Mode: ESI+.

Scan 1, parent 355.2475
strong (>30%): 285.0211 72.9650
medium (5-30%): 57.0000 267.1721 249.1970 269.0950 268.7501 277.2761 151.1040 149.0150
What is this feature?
Best ion formula, uncertain: C20H35O5+. This ion alone may not settle the call. Much of the strong signal is not assigned to this ion. Elutes at 42.8 min.

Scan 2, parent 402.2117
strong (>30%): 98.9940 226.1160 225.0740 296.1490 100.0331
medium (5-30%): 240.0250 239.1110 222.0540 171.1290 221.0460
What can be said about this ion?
Reads as siloxane background ion. This scan alone may not settle the call. (p = 0.93). Elutes at 42.8 min.

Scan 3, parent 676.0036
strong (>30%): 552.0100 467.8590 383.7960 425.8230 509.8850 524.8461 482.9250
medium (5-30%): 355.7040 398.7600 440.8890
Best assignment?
Reads as inorganic or metal-containing ion. (p = 0.65). Elutes at 42.9 min.

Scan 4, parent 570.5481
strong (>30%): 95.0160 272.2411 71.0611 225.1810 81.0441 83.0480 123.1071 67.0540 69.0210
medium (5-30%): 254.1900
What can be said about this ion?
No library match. Formula: undetermined. Elutes at 42.9 min.

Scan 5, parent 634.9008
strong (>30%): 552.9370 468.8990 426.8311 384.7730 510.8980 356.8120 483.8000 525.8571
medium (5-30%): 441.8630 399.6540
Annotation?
Reads as inorganic or metal-containing ion. (p = 0.65). Elutes at 43.0 min.

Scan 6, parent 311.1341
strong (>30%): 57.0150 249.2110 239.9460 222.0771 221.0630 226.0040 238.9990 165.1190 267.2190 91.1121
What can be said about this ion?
Reads as siloxane background ion. This scan alone may not settle the call. (p = 0.93). Elutes at 43.0 min.

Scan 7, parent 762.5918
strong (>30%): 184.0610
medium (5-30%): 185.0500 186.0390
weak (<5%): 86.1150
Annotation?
Best ion formula, uncertain: C42H83NO8P+. What was isolated is the M+2 isotope of that ion. Elutes at 43.1 min.

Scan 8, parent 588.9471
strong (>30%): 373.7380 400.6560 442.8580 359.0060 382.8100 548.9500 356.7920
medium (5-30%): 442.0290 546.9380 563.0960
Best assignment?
Reads as inorganic or metal-containing ion. (p = 0.65). Elutes at 43.1 min.

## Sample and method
Source: Homo sapiens
Instrument: Orbitrap Eclipse
Study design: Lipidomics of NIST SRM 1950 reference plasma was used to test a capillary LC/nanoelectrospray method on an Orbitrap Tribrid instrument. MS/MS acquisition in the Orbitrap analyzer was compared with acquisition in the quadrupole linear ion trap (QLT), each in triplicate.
Method: MS/MS in quadrupole linear ion trap
Material: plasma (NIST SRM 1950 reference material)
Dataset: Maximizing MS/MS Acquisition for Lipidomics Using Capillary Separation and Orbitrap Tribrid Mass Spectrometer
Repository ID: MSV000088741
